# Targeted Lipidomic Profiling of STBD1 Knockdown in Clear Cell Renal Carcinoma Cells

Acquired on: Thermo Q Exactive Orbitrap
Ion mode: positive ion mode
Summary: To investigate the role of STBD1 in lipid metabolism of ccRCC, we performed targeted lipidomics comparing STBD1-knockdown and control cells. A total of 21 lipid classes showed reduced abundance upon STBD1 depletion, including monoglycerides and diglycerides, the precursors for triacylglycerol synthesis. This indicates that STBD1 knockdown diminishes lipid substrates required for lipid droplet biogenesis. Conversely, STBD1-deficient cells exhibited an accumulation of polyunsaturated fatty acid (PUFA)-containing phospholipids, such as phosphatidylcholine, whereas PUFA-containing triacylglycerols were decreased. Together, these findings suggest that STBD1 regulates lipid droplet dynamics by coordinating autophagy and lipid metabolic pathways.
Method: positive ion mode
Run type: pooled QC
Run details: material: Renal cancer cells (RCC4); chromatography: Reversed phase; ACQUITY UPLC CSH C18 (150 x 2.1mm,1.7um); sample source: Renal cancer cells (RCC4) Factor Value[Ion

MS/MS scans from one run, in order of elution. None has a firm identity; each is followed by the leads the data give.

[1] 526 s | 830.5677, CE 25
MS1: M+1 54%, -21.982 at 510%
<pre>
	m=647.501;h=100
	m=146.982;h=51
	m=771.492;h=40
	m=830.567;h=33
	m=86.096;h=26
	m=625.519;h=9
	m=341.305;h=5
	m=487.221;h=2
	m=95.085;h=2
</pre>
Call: Likely formula C46H82NO8P ([M+Na]+, ion C46H82NNaO8P+). Likely class: Glycerophospholipids.
Fragment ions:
- m/z 86.096 C5H12N+
- m/z 146.982 C2H5NaO4P+
- m/z 647.501 C34H73NaO7P+
- m/z 830.567 C46H82NNaO8P+ precursor

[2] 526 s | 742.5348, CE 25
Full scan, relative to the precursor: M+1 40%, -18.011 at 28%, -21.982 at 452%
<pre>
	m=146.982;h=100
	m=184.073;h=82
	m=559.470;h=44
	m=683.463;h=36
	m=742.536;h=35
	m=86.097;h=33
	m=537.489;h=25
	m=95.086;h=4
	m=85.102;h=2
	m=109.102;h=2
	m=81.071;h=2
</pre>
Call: Probably PC 31:0, C39H78NO8P, as [M+Na]+.
Fragment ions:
- m/z 86.097 C5H12N+
- m/z 146.982 C2H5NaO4P+
- m/z 742.536 C39H78NNaO8P+ precursor

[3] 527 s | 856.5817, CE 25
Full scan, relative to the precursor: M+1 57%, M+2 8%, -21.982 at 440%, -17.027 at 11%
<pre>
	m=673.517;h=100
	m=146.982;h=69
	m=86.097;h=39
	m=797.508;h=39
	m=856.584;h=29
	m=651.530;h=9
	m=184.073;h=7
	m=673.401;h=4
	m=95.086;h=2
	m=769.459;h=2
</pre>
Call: A weak lead: PC 40:6, C48H84NO8P, [M+Na]+.
Fragment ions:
- m/z 86.097 C5H12N+
- m/z 146.982 C2H5NaO4P+
- m/z 673.517 C36H75NaO7P+
- m/z 856.584 C48H84NNaO8P+ precursor

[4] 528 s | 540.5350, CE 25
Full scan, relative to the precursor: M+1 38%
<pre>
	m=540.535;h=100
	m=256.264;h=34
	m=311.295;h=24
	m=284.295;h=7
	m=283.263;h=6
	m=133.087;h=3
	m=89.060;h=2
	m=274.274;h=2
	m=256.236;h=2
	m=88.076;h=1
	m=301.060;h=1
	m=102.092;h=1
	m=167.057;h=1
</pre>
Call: The ion is C34H70NO3+.

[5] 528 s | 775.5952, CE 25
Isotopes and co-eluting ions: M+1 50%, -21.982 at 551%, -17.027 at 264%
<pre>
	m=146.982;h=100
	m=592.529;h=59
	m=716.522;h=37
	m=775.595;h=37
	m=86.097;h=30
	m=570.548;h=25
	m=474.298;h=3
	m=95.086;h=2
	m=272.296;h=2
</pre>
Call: The ion is C42H84N2O8P+. This ion alone may not settle the call.

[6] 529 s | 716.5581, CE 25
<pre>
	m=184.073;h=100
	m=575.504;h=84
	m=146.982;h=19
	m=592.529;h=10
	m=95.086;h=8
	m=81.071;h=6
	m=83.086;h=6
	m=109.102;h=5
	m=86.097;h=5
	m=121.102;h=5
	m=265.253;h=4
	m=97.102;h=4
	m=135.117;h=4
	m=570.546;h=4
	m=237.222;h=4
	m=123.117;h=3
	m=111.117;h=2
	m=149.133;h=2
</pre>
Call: The ion is C40H79NO7P+. This scan alone may not settle the call. The spectrum may be mixed.

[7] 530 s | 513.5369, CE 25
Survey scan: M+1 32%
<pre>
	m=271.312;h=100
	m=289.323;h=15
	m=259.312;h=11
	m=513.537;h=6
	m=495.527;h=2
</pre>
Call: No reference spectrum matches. Tentative formulas, best first: C32H69N2O2+ 0.22.

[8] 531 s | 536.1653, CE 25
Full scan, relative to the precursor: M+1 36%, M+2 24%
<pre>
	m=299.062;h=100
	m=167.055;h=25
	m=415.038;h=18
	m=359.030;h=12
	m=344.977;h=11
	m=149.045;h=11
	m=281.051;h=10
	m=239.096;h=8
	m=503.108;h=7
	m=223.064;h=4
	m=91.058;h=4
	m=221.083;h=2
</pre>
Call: Reads as siloxane background ion.

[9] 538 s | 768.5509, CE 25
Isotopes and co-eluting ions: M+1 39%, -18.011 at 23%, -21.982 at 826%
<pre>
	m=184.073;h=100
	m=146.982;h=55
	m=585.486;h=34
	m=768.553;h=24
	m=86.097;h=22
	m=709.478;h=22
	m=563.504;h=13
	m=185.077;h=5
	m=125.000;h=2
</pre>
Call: Ion formula probably C41H80NNaO8P+. Likely class: Glycerophospholipids.
Fragment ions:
- m/z 86.097 C5H12N+
- m/z 146.982 C2H5NaO4P+
- m/z 563.504 C34H68NaO4+
- m/z 768.553 C41H80NNaO8P+ precursor

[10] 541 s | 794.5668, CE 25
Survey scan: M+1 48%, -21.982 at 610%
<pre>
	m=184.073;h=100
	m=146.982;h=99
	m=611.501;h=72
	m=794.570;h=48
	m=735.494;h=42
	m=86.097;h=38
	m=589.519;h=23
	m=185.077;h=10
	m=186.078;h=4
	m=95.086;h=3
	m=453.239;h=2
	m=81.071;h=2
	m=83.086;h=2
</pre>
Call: Ion formula probably C43H82NNaO8P+. Likely class: Glycerophospholipids.
Fragment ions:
- m/z 86.097 C5H12N+
- m/z 146.982 C2H5NaO4P+
- m/z 589.519 C36H70NaO4+
- m/z 794.570 C43H82NNaO8P+ precursor

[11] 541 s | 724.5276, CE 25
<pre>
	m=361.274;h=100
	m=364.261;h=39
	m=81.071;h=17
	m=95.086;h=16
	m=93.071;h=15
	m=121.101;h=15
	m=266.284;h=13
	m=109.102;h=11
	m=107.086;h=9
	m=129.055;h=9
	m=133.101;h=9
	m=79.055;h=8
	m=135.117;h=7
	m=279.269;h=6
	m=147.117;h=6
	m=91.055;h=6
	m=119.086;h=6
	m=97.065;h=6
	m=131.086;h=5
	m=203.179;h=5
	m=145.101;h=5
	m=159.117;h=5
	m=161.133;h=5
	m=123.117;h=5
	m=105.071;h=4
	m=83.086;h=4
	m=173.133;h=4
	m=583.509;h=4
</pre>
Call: The ion is C41H75NO7P+. The spectrum may be mixed.

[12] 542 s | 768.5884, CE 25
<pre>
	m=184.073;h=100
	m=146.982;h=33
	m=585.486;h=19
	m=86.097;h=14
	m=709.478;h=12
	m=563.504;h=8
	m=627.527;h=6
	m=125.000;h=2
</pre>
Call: The ion is C44H83NO7P+. Likely class: Glycerophospholipids. This scan alone may not settle the call. The spectrum may be mixed.
Fragment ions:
- m/z 86.097 C5H12N+
- m/z 184.073 C5H15NO4P+

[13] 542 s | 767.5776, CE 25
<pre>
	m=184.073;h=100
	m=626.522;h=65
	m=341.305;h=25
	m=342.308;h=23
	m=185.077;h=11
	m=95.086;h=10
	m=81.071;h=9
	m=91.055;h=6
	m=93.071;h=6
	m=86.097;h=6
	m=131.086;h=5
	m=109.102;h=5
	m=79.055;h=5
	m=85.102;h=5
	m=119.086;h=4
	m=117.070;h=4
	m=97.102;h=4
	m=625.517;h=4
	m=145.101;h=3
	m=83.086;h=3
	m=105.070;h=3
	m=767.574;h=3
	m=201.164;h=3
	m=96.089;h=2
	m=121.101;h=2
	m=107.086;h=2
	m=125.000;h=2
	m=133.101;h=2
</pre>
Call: The ion is C44H81NO7P+. Likely class: Glycerophospholipids. What was isolated is the M+1 isotope of that ion. The spectrum may be mixed.

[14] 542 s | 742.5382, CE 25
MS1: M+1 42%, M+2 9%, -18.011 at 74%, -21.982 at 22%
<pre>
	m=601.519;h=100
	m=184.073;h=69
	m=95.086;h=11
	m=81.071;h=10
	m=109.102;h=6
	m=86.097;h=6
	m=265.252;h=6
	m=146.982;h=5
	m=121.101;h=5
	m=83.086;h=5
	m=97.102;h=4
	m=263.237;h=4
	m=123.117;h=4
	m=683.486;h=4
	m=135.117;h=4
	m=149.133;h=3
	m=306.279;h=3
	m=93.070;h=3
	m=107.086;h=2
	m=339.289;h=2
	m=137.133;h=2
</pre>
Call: The ion is C41H77NO8P+.

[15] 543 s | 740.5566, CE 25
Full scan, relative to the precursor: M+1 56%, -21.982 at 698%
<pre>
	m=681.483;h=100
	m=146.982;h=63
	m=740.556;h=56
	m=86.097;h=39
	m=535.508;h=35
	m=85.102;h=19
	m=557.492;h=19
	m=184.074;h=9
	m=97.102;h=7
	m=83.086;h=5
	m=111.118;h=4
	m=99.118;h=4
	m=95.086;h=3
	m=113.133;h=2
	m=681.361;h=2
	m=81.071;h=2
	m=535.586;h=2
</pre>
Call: Ion formula probably C40H80NNaO7P+. Likely class: Glycerophospholipids.
Fragment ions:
- m/z 83.086 C6H11+
- m/z 85.102 C6H13+
- m/z 86.097 C5H12N+
- m/z 97.102 C7H13+
- m/z 111.118 C8H15+
- m/z 146.982 C2H5NaO4P+
- m/z 535.508 C33H68NaO3+
- m/z 557.492 C35H66NaO3+
- m/z 740.556 C40H80NNaO7P+ precursor

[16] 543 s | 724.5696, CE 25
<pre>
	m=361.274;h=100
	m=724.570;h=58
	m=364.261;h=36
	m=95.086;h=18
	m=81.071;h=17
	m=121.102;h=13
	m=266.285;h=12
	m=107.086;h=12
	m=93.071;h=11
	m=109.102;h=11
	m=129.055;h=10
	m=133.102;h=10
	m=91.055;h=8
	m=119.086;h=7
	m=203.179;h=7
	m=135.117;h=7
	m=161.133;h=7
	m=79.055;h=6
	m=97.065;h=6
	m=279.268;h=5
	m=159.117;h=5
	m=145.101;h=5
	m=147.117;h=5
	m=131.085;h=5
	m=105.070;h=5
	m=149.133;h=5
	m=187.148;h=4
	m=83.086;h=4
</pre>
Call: A weak lead: HexCer 34:0;O2, C40H79NO8, [M+Na]+. This ion alone may not settle the call. The spectrum may be mixed.
Fragment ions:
- m/z 79.055 C6H7+
- m/z 81.071 C6H9+
- m/z 83.086 C6H11+
- m/z 91.055 C7H7+
- m/z 93.071 C7H9+
- m/z 95.086 C7H11+
- m/z 97.065 C6H9O+
- m/z 105.070 C8H9+
- m/z 107.086 C8H11+
- m/z 109.102 C8H13+
- m/z 119.086 C9H11+
- m/z 121.102 C9H13+
- m/z 129.055 C6H9O3+
- m/z 131.085 C10H11+
- m/z 133.102 C10H13+
- m/z 135.117 C10H15+
- m/z 145.101 C11H13+
- m/z 147.117 C11H15+
- m/z 149.133 C11H17+
- m/z 159.117 C12H15+
- m/z 161.133 C12H17+
- m/z 187.148 C14H19+
- m/z 203.179 C15H23+
- m/z 266.285 C18H36N+
- m/z 361.274 C21H38NaO3+
- m/z 724.570 C40H79NNaO8+ precursor

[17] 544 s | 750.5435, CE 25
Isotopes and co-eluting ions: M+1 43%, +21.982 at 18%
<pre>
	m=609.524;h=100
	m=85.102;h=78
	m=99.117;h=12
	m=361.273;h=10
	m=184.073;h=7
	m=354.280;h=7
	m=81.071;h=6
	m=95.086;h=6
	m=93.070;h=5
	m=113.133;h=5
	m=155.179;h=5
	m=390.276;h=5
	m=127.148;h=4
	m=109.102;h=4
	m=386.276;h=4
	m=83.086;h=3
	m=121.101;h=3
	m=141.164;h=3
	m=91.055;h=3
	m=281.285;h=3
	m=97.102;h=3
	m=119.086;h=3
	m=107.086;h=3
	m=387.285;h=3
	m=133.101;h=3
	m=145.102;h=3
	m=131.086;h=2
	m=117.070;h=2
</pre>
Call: The ion is C43H77NO7P+.

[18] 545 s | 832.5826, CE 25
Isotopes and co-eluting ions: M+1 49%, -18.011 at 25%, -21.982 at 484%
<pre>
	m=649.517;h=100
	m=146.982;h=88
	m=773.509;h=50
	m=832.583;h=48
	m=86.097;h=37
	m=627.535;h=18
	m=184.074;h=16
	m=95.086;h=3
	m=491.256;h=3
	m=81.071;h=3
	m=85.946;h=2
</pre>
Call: The ion is C46H84NNaO8P+. Likely class: Glycerophospholipids.
Fragment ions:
- m/z 86.097 C5H12N+
- m/z 146.982 C2H5NaO4P+
- m/z 627.535 C39H72NaO4+
- m/z 832.583 C46H84NNaO8P+ precursor

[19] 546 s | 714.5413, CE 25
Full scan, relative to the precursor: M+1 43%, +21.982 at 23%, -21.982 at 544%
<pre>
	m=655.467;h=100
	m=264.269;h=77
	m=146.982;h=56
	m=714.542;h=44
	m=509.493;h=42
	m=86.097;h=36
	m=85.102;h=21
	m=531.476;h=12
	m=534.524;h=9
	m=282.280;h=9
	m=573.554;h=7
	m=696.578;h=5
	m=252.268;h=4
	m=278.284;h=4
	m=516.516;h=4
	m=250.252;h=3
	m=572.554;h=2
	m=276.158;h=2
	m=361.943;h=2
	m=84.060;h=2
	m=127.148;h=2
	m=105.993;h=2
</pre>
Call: The ion is C38H78NNaO7P+.
